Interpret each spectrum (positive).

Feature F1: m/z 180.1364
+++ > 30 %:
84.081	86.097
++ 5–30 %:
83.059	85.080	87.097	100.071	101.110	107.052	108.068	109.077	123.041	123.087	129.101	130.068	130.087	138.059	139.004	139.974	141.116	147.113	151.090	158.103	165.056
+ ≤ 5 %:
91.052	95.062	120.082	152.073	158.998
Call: Fragments with one fitting formula: 86.097 C5H12N+, 84.081 C5H10N+. Commonly read as 86.097 (leucine or isoleucine immonium), 84.081 (lysine or pipecolate immonium), though other structures fit. No confident formula. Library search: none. tR 2.1 min.

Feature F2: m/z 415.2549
+++ > 30 %:
203.104 [C8H15N2O4+]
++ 5–30 %:
84.081 [C5H10N+]	86.097 [C5H12N+]	110.072 [C5H8N3+]	129.103 [C6H13N2O+]	136.075	185.166 [C10H21N2O+]	244.132	406.245
+ ≤ 5 %:
84.045 [C4H6NO+]	85.031	87.053	112.080	115.087	120.081	147.078	155.082	187.107	195.077	201.124	204.103 [C12H14NO2+]	213.163	300.154	302.172	343.155	386.221	406.748	413.715
Call: Best ion formula, uncertain: C19H35N4O6+. This scan alone may not settle the call. tR 2.1 min.

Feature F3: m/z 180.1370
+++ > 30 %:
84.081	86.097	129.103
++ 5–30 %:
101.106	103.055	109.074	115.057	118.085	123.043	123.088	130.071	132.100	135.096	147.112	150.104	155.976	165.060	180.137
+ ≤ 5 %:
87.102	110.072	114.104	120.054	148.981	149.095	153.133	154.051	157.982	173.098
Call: Fragments with one fitting formula: 86.097 C5H12N+, 84.081 C5H10N+. Commonly read as 86.097 (leucine or isoleucine immonium), 84.081 (lysine or pipecolate immonium), though other structures fit. No confident formula. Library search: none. tR 2.1 min.

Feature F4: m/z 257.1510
+++ > 30 %:
84.080 [C5H10N+]	86.096 [C5H12N+]	110.071	129.101	229.156 [C11H21N2O3+]
++ 5–30 %:
82.066 [C5H8N+]	84.045 [C4H6NO+]	85.085	97.075	100.075	100.112 [C6H14N+]	115.088	120.081 [C8H10N+]	127.049	130.049	136.078	141.066 [C6H9N2O2+]	156.073	173.091	175.119	182.085	183.153	185.121	207.120	230.159	233.162	238.150	244.171
Call: Best ion formula, uncertain: C12H21N2O4+. This scan alone may not settle the call. tR 2.1 min.

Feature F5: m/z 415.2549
+++ > 30 %:
203.103 [C8H15N2O4+]
++ 5–30 %:
84.081 [C5H10N+]	86.096 [C5H12N+]	110.072 [C5H8N3+]	129.103 [C6H13N2O+]	185.166 [C10H21N2O+]	204.107	213.162	244.132	406.248
+ ≤ 5 %:
84.043	102.054	112.086	120.079	136.070	167.081	183.151	185.091	213.132	229.155	300.164	328.192	368.198	406.201	406.740	413.211	413.254	415.252 [C19H35N4O6+ (precursor)]
Call: Best ion formula, uncertain: C19H35N4O6+. This scan alone may not settle the call. tR 2.1 min.

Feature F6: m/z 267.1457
+++ > 30 %:
84.081 [C5H10N+]	86.096 [C5H12N+]	120.080 [C8H10N+]	129.102 [C6H13N2O+]	136.110	267.147 [C12H19N4O3+ (precursor)]
++ 5–30 %:
84.047	85.047	85.084	91.053	94.064	97.076 [C5H9N2+]	110.072 [C5H8N3+]	114.101	134.097 [C9H12N+]	136.064 [C7H8N2O+•]	159.089	164.107 [C10H14NO+]	170.057 [C6H8N3O3+]	175.122	178.138	195.158	205.099	222.125 [C11H16N3O2+]	229.149	240.145	250.114	258.126
Call: Best ion formula, uncertain: C12H19N4O3+. tR 2.1 min.

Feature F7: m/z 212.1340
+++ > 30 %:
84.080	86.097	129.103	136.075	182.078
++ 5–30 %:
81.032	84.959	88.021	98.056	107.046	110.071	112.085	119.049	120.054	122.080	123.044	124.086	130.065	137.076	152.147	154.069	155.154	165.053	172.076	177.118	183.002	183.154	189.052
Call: No confident formula. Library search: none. tR 2.1 min.

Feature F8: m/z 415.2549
+++ > 30 %:
203.104 [C8H15N2O4+]
++ 5–30 %:
84.080 [C5H10N+]	86.096 [C5H12N+]	110.071 [C5H8N3+]	129.102 [C6H13N2O+]	185.165 [C10H21N2O+]	204.107	244.129 [C10H18N3O4+]
+ ≤ 5 %:
84.045 [C4H6NO+]	87.098	102.055	120.079	127.082	130.106	136.075 [C8H10NO+]	156.076	170.064	175.118	186.165	187.109	199.104	211.147	212.109	213.161 [C11H21N2O2+]	220.105	237.126	328.687	406.244
Call: Best ion formula, uncertain: C19H35N4O6+. This scan alone may not settle the call. tR 2.2 min.

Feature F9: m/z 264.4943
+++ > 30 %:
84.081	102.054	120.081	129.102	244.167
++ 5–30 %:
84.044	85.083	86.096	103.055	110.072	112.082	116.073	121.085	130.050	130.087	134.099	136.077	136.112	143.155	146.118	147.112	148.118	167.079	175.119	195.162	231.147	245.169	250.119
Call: No confident formula. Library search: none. tR 2.2 min.

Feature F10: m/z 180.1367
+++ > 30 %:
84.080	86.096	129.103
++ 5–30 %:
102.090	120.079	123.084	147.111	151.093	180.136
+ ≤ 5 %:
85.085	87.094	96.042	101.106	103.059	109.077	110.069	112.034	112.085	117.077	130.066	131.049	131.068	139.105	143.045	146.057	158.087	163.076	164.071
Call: Fragments with one fitting formula: 86.096 C5H12N+, 84.080 C5H10N+. Commonly read as 86.096 (leucine or isoleucine immonium), 84.080 (lysine or pipecolate immonium), though other structures fit. No confident formula. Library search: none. tR 2.2 min.

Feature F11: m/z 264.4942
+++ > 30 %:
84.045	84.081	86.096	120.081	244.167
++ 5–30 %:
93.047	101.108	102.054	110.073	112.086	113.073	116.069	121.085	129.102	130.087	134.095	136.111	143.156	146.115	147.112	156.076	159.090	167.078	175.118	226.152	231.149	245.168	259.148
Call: No confident formula. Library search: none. tR 2.2 min.

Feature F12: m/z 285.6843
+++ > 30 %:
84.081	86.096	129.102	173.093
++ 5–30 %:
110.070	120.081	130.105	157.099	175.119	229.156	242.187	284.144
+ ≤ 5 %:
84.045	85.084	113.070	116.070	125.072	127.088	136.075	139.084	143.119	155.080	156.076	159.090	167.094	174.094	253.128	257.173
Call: Fragments with one fitting formula: 84.081 C5H10N+. Commonly read as 84.081 (lysine or pipecolate immonium), though other structures fit. No confident formula. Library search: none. tR 2.2 min.

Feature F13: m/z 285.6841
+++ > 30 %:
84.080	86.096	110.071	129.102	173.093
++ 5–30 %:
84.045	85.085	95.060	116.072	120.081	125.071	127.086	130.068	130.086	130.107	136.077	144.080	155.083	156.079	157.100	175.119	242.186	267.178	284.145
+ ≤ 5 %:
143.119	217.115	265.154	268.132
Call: Fragments with one fitting formula: 84.080 C5H10N+, 84.045 C4H6NO+. Commonly read as 84.080 (lysine or pipecolate immonium), though other structures fit. No confident formula. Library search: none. tR 2.2 min.

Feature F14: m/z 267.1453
+++ > 30 %:
84.081 [C5H10N+]	86.096 [C5H12N+]	110.071 [C5H8N3+]	112.087 [C5H10N3+]	120.081 [C8H10N+]	129.102 [C6H13N2O+]	136.112 [C9H14N+]	156.077 [C6H10N3O2+]	267.147 [C12H19N4O3+ (precursor)]
++ 5–30 %:
82.065 [C5H8N+]	84.045 [C4H6NO+]	87.098	94.067	95.059	98.060 [C5H8NO+]	114.102	116.070 [C5H10NO2+]	119.063	134.097 [C9H12N+]	136.070	137.110	146.098 [C10H12N+]	147.115	170.053	195.161 [C10H19N4+]	202.095	239.154	250.128
Call: Best ion formula, uncertain: C12H19N4O3+. This scan alone may not settle the call. tR 2.2 min.

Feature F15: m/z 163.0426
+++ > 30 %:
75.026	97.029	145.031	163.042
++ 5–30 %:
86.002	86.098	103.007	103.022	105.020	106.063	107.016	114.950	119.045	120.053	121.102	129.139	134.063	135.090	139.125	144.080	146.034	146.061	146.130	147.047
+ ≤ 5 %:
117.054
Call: Mass differences fit H2O to 145.031, C2H4O2 to 103.022. No confident formula. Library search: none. tR 2.2 min.

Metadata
Organism: Eggerthella lenta
MS platform: maXis
Preparation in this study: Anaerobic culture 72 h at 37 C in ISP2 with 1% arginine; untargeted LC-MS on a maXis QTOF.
Medium: ISP2 with 1% arginine
Setting: anaerobic, 37 C
Strain: W1BHI6
Time: 72 h
Method: maXis
Title: UCSF E lenta cultures of 30 isolates
MassIVE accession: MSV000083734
